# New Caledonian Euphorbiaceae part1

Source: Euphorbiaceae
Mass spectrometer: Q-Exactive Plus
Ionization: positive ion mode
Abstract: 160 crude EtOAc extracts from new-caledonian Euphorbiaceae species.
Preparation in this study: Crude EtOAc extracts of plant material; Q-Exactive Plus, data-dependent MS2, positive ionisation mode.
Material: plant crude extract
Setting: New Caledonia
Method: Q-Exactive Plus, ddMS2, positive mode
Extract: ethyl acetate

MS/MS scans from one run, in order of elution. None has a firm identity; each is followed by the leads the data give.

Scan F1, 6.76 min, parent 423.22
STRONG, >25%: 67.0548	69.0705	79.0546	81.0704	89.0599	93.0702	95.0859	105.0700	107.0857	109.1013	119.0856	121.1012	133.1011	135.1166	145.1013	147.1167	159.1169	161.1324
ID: Small ions: 161.1324 C12H17+, 159.1169 C12H15+, 147.1167 C11H15+, 145.1013 C11H13+, 119.0856 C9H11+, 109.1013 C8H13+, 107.0857 C8H11+, 105.0700 C8H9+, 95.0859 C7H11+, 93.0702 C7H9+, 89.0599 C4H9O2+, 81.0704 C6H9+, 79.0546 C6H7+. Formula: undetermined. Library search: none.

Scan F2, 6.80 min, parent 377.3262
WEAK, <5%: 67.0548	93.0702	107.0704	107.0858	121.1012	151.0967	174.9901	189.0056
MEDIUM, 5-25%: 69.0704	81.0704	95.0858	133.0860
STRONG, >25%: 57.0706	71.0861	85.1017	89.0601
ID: Small ions: 95.0858 C7H11+, 89.0601 C4H9O2+, 85.1017 C6H13+, 69.0704 C5H9+. Formula: undetermined. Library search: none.

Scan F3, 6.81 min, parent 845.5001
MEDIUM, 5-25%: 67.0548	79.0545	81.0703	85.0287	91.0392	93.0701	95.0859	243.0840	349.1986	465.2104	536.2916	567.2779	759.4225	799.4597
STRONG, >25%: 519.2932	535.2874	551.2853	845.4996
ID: Small ions: 95.0859 C7H11+, 93.0701 C7H9+, 91.0392 C3H7O3+, 85.0287 C4H5O2+, 81.0703 C6H9+, 79.0545 C6H7+. Formula: undetermined. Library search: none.

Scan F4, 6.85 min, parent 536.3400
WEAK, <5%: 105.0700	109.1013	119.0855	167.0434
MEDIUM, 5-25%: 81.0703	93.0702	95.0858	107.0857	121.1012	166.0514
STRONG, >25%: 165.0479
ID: Small ions: 107.0857 C8H11+, 95.0858 C7H11+, 93.0702 C7H9+, 81.0703 C6H9+. Formula: undetermined. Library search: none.

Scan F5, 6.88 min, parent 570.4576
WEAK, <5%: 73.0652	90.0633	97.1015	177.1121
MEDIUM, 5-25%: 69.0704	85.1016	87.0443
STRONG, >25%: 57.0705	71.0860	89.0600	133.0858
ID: Small ions: 89.0600 C4H9O2+, 87.0443 C4H7O2+, 85.1016 C6H13+, 71.0860 C5H11+. Formula: undetermined. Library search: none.

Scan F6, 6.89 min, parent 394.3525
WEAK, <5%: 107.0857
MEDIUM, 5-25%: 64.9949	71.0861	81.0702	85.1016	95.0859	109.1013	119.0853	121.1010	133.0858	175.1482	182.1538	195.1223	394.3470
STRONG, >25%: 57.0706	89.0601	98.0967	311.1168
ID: Small ions: 119.0853 C9H11+, 109.1013 C8H13+, 98.0967 C6H12N+, 95.0859 C7H11+, 89.0601 C4H9O2+, 85.1016 C6H13+, 81.0702 C6H9+, 71.0861 C5H11+. Formula: undetermined. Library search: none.

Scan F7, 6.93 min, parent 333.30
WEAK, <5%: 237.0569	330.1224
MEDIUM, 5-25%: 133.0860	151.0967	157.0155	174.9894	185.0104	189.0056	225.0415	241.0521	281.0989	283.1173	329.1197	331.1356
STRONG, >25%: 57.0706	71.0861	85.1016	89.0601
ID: Small ions: 151.0967 C6H15O4+, 89.0601 C4H9O2+, 85.1016 C6H13+. Formula: undetermined. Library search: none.

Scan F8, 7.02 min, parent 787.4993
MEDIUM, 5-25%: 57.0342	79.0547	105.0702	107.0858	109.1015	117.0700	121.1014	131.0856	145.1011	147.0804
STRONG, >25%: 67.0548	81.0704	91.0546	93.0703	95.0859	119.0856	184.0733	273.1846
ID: Small ions: 145.1011 C11H13+, 131.0856 C10H11+, 119.0856 C9H11+, 117.0700 C9H9+, 109.1015 C8H13+, 107.0858 C8H11+, 105.0702 C8H9+, 95.0859 C7H11+, 93.0703 C7H9+, 91.0546 C7H7+, 81.0704 C6H9+, 79.0547 C6H7+. Formula: undetermined. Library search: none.

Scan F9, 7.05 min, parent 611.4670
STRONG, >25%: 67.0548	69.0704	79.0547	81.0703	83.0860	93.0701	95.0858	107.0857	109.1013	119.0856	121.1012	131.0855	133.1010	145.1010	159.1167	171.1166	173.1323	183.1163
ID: Small ions: 173.1323 C13H17+, 171.1166 C13H15+, 159.1167 C12H15+, 145.1010 C11H13+, 131.0855 C10H11+, 119.0856 C9H11+, 109.1013 C8H13+, 107.0857 C8H11+, 95.0858 C7H11+, 93.0701 C7H9+, 83.0860 C6H11+, 81.0703 C6H9+, 79.0547 C6H7+, 69.0704 C5H9+. Formula: undetermined. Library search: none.

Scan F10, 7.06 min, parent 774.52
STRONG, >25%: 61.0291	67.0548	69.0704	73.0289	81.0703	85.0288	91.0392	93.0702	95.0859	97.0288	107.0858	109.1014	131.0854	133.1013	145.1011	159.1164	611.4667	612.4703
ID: Small ions: 145.1011 C11H13+, 131.0854 C10H11+, 109.1014 C8H13+, 107.0858 C8H11+, 97.0288 C5H5O2+, 95.0859 C7H11+, 93.0702 C7H9+, 91.0392 C3H7O3+, 85.0288 C4H5O2+, 81.0703 C6H9+, 73.0289 C3H5O2+. Formula: undetermined. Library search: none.

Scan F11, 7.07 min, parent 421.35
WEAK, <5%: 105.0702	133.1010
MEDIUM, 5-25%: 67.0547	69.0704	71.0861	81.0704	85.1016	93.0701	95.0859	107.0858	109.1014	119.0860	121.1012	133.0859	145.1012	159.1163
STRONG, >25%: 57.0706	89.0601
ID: Small ions: 145.1012 C11H13+, 119.0860 C9H11+, 109.1014 C8H13+, 107.0858 C8H11+, 95.0859 C7H11+, 93.0701 C7H9+, 89.0601 C4H9O2+, 85.1016 C6H13+, 81.0704 C6H9+, 69.0704 C5H9+, 67.0547 C5H7+. Formula: undetermined. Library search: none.

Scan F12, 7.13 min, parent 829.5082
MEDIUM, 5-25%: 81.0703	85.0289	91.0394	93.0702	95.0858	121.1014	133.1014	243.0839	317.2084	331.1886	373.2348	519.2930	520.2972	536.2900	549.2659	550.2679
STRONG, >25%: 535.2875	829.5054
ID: Small ions: 95.0858 C7H11+, 93.0702 C7H9+, 91.0394 C3H7O3+, 85.0289 C4H5O2+, 81.0703 C6H9+. Formula: undetermined. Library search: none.

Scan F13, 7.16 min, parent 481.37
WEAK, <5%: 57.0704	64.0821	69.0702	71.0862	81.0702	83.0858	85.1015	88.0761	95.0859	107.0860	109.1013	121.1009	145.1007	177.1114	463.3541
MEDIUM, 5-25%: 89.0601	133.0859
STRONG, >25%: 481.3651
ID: Small ions: 109.1013 C8H13+, 95.0859 C7H11+, 89.0601 C4H9O2+, 85.1015 C6H13+, 81.0702 C6H9+. Formula: undetermined. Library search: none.

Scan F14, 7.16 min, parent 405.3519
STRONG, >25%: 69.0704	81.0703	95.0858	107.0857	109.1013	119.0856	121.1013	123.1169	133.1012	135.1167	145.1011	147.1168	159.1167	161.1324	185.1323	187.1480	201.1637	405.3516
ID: Small ions: 161.1324 C12H17+, 159.1167 C12H15+, 147.1168 C11H15+, 145.1011 C11H13+, 123.1169 C9H15+, 119.0856 C9H11+, 109.1013 C8H13+, 107.0857 C8H11+, 95.0858 C7H11+, 81.0703 C6H9+. Formula: undetermined. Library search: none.

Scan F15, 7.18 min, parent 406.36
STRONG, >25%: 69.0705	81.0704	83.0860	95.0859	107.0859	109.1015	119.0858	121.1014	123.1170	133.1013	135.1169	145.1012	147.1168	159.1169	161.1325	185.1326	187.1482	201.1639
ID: Small ions: 161.1325 C12H17+, 159.1169 C12H15+, 147.1168 C11H15+, 145.1012 C11H13+, 123.1170 C9H15+, 119.0858 C9H11+, 109.1015 C8H13+, 107.0859 C8H11+, 95.0859 C7H11+, 83.0860 C6H11+, 81.0704 C6H9+. Formula: undetermined. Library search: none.
